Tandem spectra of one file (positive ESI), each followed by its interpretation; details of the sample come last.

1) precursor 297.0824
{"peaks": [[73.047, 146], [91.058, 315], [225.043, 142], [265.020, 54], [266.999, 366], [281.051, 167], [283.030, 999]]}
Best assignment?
Likely iron adduct ion: FeC10H25O4S+. tR 17.0 min.

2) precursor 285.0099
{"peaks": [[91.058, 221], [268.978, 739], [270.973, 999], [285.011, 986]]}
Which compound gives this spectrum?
Reads as inorganic or metal-containing ion. tR 17.0 min.

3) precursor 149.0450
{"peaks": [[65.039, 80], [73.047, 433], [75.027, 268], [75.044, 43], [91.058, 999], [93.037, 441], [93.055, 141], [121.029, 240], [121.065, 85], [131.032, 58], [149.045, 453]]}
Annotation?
By mass alone: 93.055 C3H9O3+. tR 17.1 min.

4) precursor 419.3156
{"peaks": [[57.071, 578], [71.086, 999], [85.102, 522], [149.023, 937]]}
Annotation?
By mass alone: 85.102 C6H13+, 71.086 C5H11+. tR 17.1 min.

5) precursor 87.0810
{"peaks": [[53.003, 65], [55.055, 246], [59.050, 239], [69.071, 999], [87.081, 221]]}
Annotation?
C5H11O+; most likely C5H10O as [M+H]+. No structure assigned. tR 17.1 min.
Candidates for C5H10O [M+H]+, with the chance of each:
- 20% Pentanal, CCCCC=O
- 6% Cyclopentanol, OC1CCCC1
- 5% 1-Penten-3-ol, C=CC(O)CC
- 5% Tetrahydropyran, C1CCOCC1
- 64% something else
Assigned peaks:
- m/z 87.081 precursor
- m/z 69.071 C5H9+ loss of H2O
- m/z 59.050 C3H7O+ loss of C2H4
- m/z 55.055 C4H7+ loss of CH4O

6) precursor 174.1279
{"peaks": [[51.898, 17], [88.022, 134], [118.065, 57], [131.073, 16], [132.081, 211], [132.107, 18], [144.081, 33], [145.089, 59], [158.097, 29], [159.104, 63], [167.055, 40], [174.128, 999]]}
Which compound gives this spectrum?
[M+H]+ of C12H15N, probably 2,2,4-Trimethyl-1,2-dihydroquinoline, CC1=CC(C)(C)Nc2ccccc21. tR 17.1 min.
Candidates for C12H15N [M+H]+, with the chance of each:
- 83% 2,2,4-Trimethyl-1,2-dihydroquinoline, CC1=CC(C)(C)Nc2ccccc21
- 17% something else
Assigned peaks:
- m/z 174.128 precursor
- m/z 159.104 C11H13N+•
- m/z 158.097 C11H12N+ loss of CH4
- m/z 145.089 C10H11N+•
- m/z 144.081 C10H10N+ loss of C2H6
- m/z 132.081 C9H10N+ loss of C3H6
- m/z 118.065 C8H8N+ loss of C4H8

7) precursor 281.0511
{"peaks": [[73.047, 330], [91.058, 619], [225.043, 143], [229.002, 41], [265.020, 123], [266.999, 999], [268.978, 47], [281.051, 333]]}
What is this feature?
Reads as siloxane background ion. tR 17.0 min.

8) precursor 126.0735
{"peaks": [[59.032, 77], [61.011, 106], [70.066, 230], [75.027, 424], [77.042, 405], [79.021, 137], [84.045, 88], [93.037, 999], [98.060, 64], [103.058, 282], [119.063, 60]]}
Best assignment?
Unknown. tR 17.0 min.

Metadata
Sample origin: Escherichia coli
MS platform: Q Exactive HF
Preparation in this study: Cells extracted with 20% or 80% methanol; LC-MS/MS on a Q Exactive HF.
Sample: genotype: cutA deletion; extract: 20% methanol
Title: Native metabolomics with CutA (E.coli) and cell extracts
Keywords: Native metabolomics, CutA
Accession: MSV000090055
